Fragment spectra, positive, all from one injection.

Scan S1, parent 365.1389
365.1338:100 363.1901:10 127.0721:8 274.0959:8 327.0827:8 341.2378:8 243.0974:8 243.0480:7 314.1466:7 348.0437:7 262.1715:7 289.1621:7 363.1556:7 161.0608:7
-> Ion formula probably C20H22NaO5+. This ion alone may not settle the call. RT 2.7 min.

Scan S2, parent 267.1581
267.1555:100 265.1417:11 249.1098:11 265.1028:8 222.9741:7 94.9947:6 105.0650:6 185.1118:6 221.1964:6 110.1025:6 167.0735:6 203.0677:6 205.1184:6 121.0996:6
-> Ion formula probably C15H23O4+. This scan alone may not settle the call. RT 2.8 min.

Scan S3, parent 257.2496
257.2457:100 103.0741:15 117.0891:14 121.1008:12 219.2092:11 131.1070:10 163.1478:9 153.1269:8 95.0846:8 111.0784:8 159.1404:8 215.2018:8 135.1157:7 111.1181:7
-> Ion formula probably C16H33O2+. RT 1.8 min.
Peaks:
  95.0846 C7H11+ (loss of C9H22O2)
  103.0741 C5H11O2+ (loss of C11H22)
  111.0784 C7H11O+ (loss of C9H22O)
  117.0891 C6H13O2+ (loss of C10H20)
  121.1008 C9H13+ (loss of C7H20O2)
  131.1070 C7H15O2+ (loss of C9H18)
  135.1157 C10H15+ (loss of C6H18O2)
  215.2018 C13H27O2+ (loss of C3H6)
  257.2457 precursor

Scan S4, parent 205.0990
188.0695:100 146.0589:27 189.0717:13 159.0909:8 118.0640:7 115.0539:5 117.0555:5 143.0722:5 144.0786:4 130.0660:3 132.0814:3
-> [M+H]+ of C11H12N2O2, probably Tryptophan, NC(Cc1c[nH]c2ccccc12)C(=O)O. RT 1.3 min.
Structure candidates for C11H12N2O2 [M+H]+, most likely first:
  Tryptophan, NC(Cc1c[nH]c2ccccc12)C(=O)O 0.82
  other 0.18
Peaks:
  115.0539 C9H7+ (loss of C2H6N2O2)
  118.0640 C8H8N+ (loss of C3H5NO2)
  144.0786 C10H10N+ (loss of CH3NO2)
  146.0589 C9H8NO+ (loss of C2H5NO)
  159.0909 C10H11N2+ tryptophan immonium
  188.0695 C11H10NO2+ (loss of NH3)

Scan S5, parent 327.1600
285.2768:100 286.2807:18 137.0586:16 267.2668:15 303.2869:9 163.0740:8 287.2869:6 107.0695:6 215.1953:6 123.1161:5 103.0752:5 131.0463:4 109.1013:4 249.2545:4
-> Ion formula probably C20H23O4+. This scan alone may not settle the call. Much of the strong signal is not assigned to this ion. RT 3.0 min.

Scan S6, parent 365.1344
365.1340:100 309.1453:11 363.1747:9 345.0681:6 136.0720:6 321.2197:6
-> Composition C20H22NaO5+; not identified further. This ion alone may not settle the call. RT 2.4 min.

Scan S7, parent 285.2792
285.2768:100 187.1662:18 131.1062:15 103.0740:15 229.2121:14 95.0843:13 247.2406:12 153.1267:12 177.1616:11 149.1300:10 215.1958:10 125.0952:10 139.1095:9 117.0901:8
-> Ion formula probably C18H37O2+. RT 1.1 min.
Peaks:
  95.0843 C7H11+ (loss of C11H26O2)
  103.0740 C5H11O2+ (loss of C13H26)
  117.0901 C6H13O2+ (loss of C12H24)
  125.0952 C8H13O+ (loss of C10H24O)
  131.1062 C7H15O2+ (loss of C11H22)
  139.1095 C9H15O+ (loss of C9H22O)
  149.1300 C11H17+ (loss of C7H20O2)
  153.1267 C10H17O+ (loss of C8H20O)
  187.1662 C11H23O2+ (loss of C7H14)
  285.2768 precursor

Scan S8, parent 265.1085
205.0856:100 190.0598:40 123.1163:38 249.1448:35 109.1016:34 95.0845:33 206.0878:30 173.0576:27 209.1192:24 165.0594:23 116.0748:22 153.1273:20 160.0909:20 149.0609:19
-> Ion formula probably C14H17O5+. RT 3.1 min.

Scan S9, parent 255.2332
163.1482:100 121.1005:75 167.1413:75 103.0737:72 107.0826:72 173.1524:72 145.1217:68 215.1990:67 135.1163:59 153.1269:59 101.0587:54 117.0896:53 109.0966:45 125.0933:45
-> Ion formula probably C16H31O2+. RT 1.1 min.
Peaks:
  101.0587 C5H9O2+ (loss of C11H22)
  103.0737 C5H11O2+ (loss of C11H20)
  117.0896 C6H13O2+ (loss of C10H18)
  121.1005 C9H13+ (loss of C7H18O2)
  135.1163 C10H15+ (loss of C6H16O2)
  145.1217 C8H17O2+ (loss of C8H14)
  153.1269 C10H17O+ (loss of C6H14O)
  167.1413 C11H19O+ (loss of C5H12O)
  173.1524 C10H21O2+ (loss of C6H10)
  215.1990 C13H27O2+ (loss of C3H4)

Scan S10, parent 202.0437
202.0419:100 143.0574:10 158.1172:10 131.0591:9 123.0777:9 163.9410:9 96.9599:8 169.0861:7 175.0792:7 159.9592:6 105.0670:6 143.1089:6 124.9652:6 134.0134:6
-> Ion formula probably C10H8N3S+. RT 2.2 min.

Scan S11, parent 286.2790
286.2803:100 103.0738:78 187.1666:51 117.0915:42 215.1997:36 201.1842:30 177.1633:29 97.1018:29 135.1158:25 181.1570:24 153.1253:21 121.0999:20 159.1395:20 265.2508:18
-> Ion formula probably C18H37O2+. The selected precursor is its M+1 isotope peak. RT 1.8 min.

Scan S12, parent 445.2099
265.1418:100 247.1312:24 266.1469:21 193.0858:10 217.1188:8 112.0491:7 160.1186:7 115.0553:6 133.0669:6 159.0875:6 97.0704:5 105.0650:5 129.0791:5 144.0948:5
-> [M+H]+ of C21H32O10; a weak lead is dihydrophaseic acid 4-O-glucoside, CC(C=CC1(O)C2(C)COC1(C)CC(OC1OC(CO)C(O)C(O)C1O)C2)=CC(=O)O or something close to it. RT 2.5 min.
Structure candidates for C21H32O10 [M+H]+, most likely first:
  dihydrophaseic acid 4-O-glucoside, CC(C=CC1(O)C2(C)COC1(C)CC(OC1OC(CO)C(O)C(O)C1O)C2)=CC(=O)O 0.67
  CC1C2(OC3OC(CO)C(O)C(O)C3O)CC34CC(=O)OC3(CC(O)C4C)C1(C)CO2 0.09
  other 0.24
Peaks:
  115.0553 C9H7+
  193.0858 C11H13O3+
  217.1188 C14H17O2+
  247.1312 C15H19O3+ (loss of C6H14O7)
  265.1418 C15H21O4+ (loss of C6H12O6)

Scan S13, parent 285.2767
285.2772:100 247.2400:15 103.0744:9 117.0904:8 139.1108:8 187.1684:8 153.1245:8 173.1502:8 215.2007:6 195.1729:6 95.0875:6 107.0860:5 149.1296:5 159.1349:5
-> Ion formula probably C18H37O2+. RT 1.9 min.

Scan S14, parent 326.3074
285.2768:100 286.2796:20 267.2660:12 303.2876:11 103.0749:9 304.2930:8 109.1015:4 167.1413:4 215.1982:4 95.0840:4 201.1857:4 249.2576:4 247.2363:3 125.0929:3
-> Ion formula probably C20H40NO2+. RT 0.8 min.
Peaks:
  103.0749 C5H11O2+
  267.2660 C18H35O+ (loss of C2H5NO)
  285.2768 C18H37O2+ (loss of C2H3N)

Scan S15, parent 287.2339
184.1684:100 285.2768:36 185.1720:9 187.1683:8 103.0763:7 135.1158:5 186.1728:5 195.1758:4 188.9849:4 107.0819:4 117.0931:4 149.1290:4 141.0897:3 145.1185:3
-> Ion formula probably C15H31N2O3+. This scan alone may not settle the call. RT 3.1 min.
Structure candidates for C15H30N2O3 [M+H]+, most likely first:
  carboxymethyl-dimethyl-[3-(octanoylamino)propyl]azanium, CCCCCCCC(=O)NCCC[N+](C)(C)CC(=O)[O-] 0.33
  other 0.67
Peaks:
  103.0763 C5H11O2+ (loss of C10H20N2O)
  135.1158 C10H15+ (loss of C5H16N2O3)
  184.1684 C11H22NO+ (loss of C4H9NO2)
  187.1683 C11H23O2+ (loss of C4H8N2O)

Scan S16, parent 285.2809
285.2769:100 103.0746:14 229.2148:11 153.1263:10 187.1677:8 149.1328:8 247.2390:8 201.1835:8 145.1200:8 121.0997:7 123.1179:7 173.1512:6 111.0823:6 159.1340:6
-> Ion formula probably C18H37O2+. RT 1.7 min.
Peaks:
  103.0746 C5H11O2+ (loss of C13H26)
  121.0997 C9H13+ (loss of C9H24O2)
  123.1179 C9H15+ (loss of C9H22O2)
  145.1200 C8H17O2+ (loss of C10H20)
  149.1328 C11H17+ (loss of C7H20O2)
  153.1263 C10H17O+ (loss of C8H20O)
  173.1512 C10H21O2+ (loss of C8H16)
  187.1677 C11H23O2+ (loss of C7H14)
  201.1835 C12H25O2+ (loss of C6H12)
  229.2148 C14H29O2+ (loss of C4H8)
  285.2769 precursor

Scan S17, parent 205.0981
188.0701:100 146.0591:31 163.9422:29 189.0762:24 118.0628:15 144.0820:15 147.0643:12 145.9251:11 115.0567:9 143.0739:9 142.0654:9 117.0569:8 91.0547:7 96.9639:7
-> Likely formula C11H12N2O2 ([M+H]+, ion C11H13N2O2+). RT 0.8 min.
Structure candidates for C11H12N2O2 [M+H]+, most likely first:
  Tryptophan, NC(Cc1c[nH]c2ccccc12)C(=O)O 0.25
  other 0.75
Peaks:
  91.0547 C7H7+ (loss of C4H6N2O2)
  118.0628 C8H8N+ (loss of C3H5NO2)
  142.0654 C10H8N+ (loss of CH5NO2)
  146.0591 C9H8NO+ (loss of C2H5NO)
  188.0701 C11H10NO2+ (loss of NH3)

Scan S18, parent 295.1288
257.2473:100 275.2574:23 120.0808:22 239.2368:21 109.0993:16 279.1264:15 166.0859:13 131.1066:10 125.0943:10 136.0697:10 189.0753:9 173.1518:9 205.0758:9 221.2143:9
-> Composition C14H19N2O5+; not identified further. This scan alone may not settle the call. Much of the strong signal is not assigned to this ion. RT 2.0 min.

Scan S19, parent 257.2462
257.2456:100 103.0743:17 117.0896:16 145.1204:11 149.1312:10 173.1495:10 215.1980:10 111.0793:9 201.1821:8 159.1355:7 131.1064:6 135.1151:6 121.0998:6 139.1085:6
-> Ion formula probably C16H33O2+. RT 1.3 min.
Peaks:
  103.0743 C5H11O2+ (loss of C11H22)
  111.0793 C7H11O+ (loss of C9H22O)
  117.0896 C6H13O2+ (loss of C10H20)
  121.0998 C9H13+ (loss of C7H20O2)
  131.1064 C7H15O2+ (loss of C9H18)
  135.1151 C10H15+ (loss of C6H18O2)
  145.1204 C8H17O2+ (loss of C8H16)
  159.1355 C9H19O2+ (loss of C7H14)
  201.1821 C12H25O2+ (loss of C4H8)
  215.1980 C13H27O2+ (loss of C3H6)
  257.2456 precursor

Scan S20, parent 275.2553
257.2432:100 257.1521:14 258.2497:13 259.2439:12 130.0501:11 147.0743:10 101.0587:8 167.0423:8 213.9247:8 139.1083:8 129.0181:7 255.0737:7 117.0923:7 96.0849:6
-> Likely formula C16H34O3 ([M+H]+, ion C16H35O3+). This scan alone may not settle the call. RT 1.4 min.
Peaks:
  101.0587 C5H9O2+ (loss of C11H26O)
  257.2432 C16H33O2+ (loss of H2O)

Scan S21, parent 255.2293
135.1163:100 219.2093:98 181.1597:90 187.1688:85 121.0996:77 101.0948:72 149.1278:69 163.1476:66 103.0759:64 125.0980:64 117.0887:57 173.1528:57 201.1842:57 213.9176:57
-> Ion formula probably C16H31O2+. RT 1.3 min.
Peaks:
  101.0948 C6H13O+ (loss of C10H18O)
  103.0759 C5H11O2+ (loss of C11H20)
  117.0887 C6H13O2+ (loss of C10H18)
  121.0996 C9H13+ (loss of C7H18O2)
  135.1163 C10H15+ (loss of C6H16O2)
  173.1528 C10H21O2+ (loss of C6H10)
  181.1597 C12H21O+ (loss of C4H10O)
  187.1688 C11H23O2+ (loss of C5H8)
  201.1842 C12H25O2+ (loss of C4H6)
  219.2093 C16H27+ (loss of 2 H2O)

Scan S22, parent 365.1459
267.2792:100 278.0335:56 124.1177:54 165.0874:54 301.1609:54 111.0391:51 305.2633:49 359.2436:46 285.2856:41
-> Ion formula probably C19H22N2NaO4+. This ion alone may not settle the call. RT 1.4 min.

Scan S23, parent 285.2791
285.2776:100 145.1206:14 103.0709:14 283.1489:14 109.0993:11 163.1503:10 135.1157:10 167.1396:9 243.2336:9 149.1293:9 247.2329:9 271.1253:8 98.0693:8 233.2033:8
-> Ion formula probably C18H37O2+. RT 2.7 min.

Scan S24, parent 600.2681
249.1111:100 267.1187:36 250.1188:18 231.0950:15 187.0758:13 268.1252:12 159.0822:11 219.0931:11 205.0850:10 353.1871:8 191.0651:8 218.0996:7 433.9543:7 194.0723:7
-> [M+NH4]+ of C28H38O13; probably Lyoniresinol 9'-glucoside, COc1cc(C2c3c(cc(OC)c(O)c3OC)CC(CO)C2COC2OC(CO)C(O)C(O)C2O)cc(OC)c1O or a near isomer. RT 2.7 min.
Structure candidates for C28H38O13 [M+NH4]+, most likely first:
  Lyoniresinol 9'-glucoside, COc1cc(C2c3c(cc(OC)c(O)c3OC)CC(CO)C2COC2OC(CO)C(O)C(O)C2O)cc(OC)c1O 0.77
  Lyoniresinol 9-glucoside, COc1cc(C2c3c(cc(OC)c(O)c3OC)CC(COC3OC(CO)C(O)C(O)C3O)C2CO)cc(OC)c1O 0.03
  other 0.20
Peaks:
  187.0758 C12H11O2+
  205.0850 C12H13O3+
  218.0996 C9H16NO5+
  249.1111 C14H17O4+
  267.1187 C14H19O5+

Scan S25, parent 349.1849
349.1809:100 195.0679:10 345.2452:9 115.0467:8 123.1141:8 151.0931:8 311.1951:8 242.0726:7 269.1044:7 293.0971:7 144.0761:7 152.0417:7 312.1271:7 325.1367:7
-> Ion formula probably C14H30NaO8+. This ion alone may not settle the call. RT 2.3 min.

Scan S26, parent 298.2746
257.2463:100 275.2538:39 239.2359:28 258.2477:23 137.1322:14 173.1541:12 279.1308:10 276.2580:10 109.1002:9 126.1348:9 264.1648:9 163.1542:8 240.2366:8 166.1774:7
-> Ion formula probably C18H36NO2+. RT 2.6 min.
Peaks:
  109.1002 C8H13+ (loss of C10H23NO2)
  137.1322 C10H17+ (loss of C8H19NO2)
  173.1541 C10H21O2+ (loss of C8H15N)
  239.2359 C16H31O+ (loss of C2H5NO)
  257.2463 C16H33O2+ (loss of C2H3N)

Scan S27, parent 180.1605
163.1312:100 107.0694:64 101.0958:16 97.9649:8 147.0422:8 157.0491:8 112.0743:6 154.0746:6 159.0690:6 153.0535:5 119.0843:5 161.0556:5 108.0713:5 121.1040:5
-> Ion formula probably C8H22NO3+. RT 2.9 min.
Peaks:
  101.0958 C6H13O+ (loss of C2H9NO2)
  107.0694 C4H11O3+ (loss of C4H11N)
  163.1312 C8H19O3+ (loss of NH3)

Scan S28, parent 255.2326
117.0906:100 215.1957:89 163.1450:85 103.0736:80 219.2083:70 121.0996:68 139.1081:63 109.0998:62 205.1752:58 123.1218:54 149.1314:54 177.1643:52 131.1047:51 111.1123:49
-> Ion formula probably C16H31O2+. Much of the strong signal is not assigned to this ion. RT 1.6 min.

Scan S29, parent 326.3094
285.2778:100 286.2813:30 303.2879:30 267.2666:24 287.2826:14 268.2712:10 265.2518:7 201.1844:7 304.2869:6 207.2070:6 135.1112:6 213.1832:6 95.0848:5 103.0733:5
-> Ion formula probably C20H40NO2+. RT 2.2 min.
Peaks:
  95.0848 C7H11+
  103.0733 C5H11O2+
  201.1844 C12H25O2+ (loss of C8H15N)
  213.1832 C13H25O2+ (loss of C7H15N)
  265.2518 C18H33O+ (loss of C2H7NO)
  267.2666 C18H35O+ (loss of C2H5NO)
  285.2778 C18H37O2+ (loss of C2H3N)

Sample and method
Organism or sample type: Homo sapiens
Mass spectrometer: maXis
Study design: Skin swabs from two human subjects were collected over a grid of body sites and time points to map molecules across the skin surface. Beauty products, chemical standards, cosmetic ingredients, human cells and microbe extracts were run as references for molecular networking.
Material: skin swab
Data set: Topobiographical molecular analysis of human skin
